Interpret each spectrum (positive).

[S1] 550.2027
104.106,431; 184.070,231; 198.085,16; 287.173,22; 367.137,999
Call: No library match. Ranked ion formulas (unconfirmed): C28H33NNaO9+, score 0.12. Low-mass fragments fit 104.106 C5H14NO+. Possible markers: 104.106 (choline). Retention 8.3 min.

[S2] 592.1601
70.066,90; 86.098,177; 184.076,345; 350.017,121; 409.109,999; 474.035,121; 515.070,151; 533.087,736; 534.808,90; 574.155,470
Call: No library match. No confident formula. Mass differences fit C3H9N to 533.087. Low-mass fragments fit 70.066 C4H8N+. The spectrum may be mixed. Retention 8.3 min.

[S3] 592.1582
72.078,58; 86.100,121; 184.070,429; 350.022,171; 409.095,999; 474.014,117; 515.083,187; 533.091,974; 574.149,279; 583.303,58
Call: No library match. Ranked ion formulas (unconfirmed): C25H31NNaO14+, score 0.23. Mass differences fit H2O to 574.149. Retention 8.4 min.

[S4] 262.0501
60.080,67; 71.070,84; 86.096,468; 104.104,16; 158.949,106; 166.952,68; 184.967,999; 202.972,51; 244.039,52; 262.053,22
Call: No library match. No confident formula. Low-mass fragments fit 60.080 C3H10N+. Retention 8.5 min.

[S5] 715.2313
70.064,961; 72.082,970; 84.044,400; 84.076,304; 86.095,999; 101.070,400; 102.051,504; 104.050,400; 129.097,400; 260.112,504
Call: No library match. No confident formula. Low-mass fragments fit 104.050 C7H6N+, 101.070 C4H9N2O+, 84.044 C4H6NO+, 72.082 C4H10N+, 70.064 C4H8N+. Possible markers: 84.044 (glutamate or glutamine fragment), 70.064 (proline immonium). The spectrum may be mixed. Retention 8.7 min.

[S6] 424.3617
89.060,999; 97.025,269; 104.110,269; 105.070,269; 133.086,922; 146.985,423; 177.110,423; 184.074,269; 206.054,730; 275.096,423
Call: The ion is C22H50NO6+. A better scan would help confirm this. Much of the strong signal is not assigned to this ion. Retention 9.6 min.

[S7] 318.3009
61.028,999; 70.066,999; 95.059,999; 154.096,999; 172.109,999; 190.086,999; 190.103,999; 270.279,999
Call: Ion formula probably C18H40NO3+. A better scan would help confirm this. The spectrum may be mixed. Retention 9.6 min.

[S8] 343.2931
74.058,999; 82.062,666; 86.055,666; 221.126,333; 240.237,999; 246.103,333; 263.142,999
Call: Ion formula probably C19H39N2O3+. A better scan would help confirm this. Much of the strong signal is not assigned to this ion. Retention 9.7 min.

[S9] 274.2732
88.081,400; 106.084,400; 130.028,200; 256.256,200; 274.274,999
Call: The ion is C16H36NO2+. A better scan would help confirm this. Retention 9.7 min.

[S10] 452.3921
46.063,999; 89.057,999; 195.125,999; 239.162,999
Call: The ion is C24H54NO6+. A better scan would help confirm this. Retention 9.7 min.

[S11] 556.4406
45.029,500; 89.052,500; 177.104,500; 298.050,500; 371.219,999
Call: The ion is C28H62NO9+. A better scan would help confirm this. Much of the strong signal is not assigned to this ion. Retention 9.7 min.

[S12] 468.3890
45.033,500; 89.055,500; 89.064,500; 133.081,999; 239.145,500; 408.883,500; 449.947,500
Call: The ion is C24H54NO7+. A better scan would help confirm this. Much of the strong signal is not assigned to this ion. Retention 9.7 min.

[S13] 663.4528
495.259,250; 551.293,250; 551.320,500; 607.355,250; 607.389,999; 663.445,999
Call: [M+H]+ of C42H63O4P; a weak lead is Tris(2,4-di-tert-butylphenyl)phosphate, CC(C)(C)c1ccc(OP(=O)(Oc2ccc(C(C)(C)C)cc2C(C)(C)C)Oc2ccc(C(C)(C)C)cc2C(C)(C)C)c(C(C)(C)C)c1 or something close to it. The spectrum may be mixed. Retention 9.7 min.

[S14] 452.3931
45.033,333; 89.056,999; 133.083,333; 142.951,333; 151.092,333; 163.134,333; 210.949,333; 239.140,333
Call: The ion is C24H54NO6+. A better scan would help confirm this. Much of the strong signal is not assigned to this ion. The spectrum may be mixed. Retention 9.7 min.

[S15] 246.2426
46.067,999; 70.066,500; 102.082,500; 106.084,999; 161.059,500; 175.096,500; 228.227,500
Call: The ion is C14H32NO2+. Much of the strong signal is not assigned to this ion. Retention 9.7 min.

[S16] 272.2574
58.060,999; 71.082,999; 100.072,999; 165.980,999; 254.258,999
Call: Ion formula probably C16H34NO2+. Much of the strong signal is not assigned to this ion. The spectrum may be mixed. Retention 9.7 min.

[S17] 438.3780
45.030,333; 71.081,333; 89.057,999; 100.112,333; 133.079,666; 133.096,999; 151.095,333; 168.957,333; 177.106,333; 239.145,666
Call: The ion is C23H52NO6+. A better scan would help confirm this. Much of the strong signal is not assigned to this ion. Retention 9.7 min.

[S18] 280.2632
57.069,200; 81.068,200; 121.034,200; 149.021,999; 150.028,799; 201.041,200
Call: Ion formula probably C18H34NO+. The call may need more than this one scan. Much of the strong signal is not assigned to this ion. The spectrum may be mixed. Retention 9.7 min.

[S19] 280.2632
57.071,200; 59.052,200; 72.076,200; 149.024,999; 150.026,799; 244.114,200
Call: Ion formula probably C18H34NO+. The call may need more than this one scan. Much of the strong signal is not assigned to this ion. The spectrum may be mixed. Retention 9.8 min.

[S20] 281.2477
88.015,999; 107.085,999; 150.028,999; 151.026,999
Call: Ion formula probably C18H33O2+. Much of the strong signal is not assigned to this ion. The spectrum may be mixed. Retention 9.8 min.

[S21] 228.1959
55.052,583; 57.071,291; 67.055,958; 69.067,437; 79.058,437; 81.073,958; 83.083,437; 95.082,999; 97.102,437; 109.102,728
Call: Assigned ions: 109.102 C8H13+, 67.055 C5H7+. Ion formula probably C13H26NO2+. Much of the strong signal is not assigned to this ion. Retention 9.8 min.

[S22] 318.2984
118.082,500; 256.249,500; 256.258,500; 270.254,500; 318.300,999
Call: Ion formula probably C18H40NO3+. A better scan would help confirm this. The spectrum may be mixed. Retention 9.8 min.

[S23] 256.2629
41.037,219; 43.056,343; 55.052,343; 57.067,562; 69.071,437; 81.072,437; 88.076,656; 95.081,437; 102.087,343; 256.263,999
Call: Fragment formulas: 88.076 C4H10NO+, 69.071 C5H9+, 41.037 C3H5+. The ion is C16H34NO+. Much of the strong signal is not assigned to this ion. Retention 9.8 min.

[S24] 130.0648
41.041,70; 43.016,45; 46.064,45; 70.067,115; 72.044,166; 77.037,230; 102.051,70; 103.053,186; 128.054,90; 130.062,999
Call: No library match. No confident formula. Mass differences fit HCN to 103.053. Retention 10.2 min.

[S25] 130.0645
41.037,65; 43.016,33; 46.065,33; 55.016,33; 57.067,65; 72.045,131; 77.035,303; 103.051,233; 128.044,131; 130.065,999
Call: The ion is C9H8N+. A better scan would help confirm this. Retention 10.3 min.

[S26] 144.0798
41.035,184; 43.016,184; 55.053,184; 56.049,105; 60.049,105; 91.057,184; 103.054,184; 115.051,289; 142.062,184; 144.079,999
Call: Ion formula probably C10H10N+. A better scan would help confirm this. Much of the strong signal is not assigned to this ion. The spectrum may be mixed. Retention 10.3 min.

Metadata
Organism or sample type: Homo sapiens
MS platform: ABI Sciex 6600 TripleTOF
This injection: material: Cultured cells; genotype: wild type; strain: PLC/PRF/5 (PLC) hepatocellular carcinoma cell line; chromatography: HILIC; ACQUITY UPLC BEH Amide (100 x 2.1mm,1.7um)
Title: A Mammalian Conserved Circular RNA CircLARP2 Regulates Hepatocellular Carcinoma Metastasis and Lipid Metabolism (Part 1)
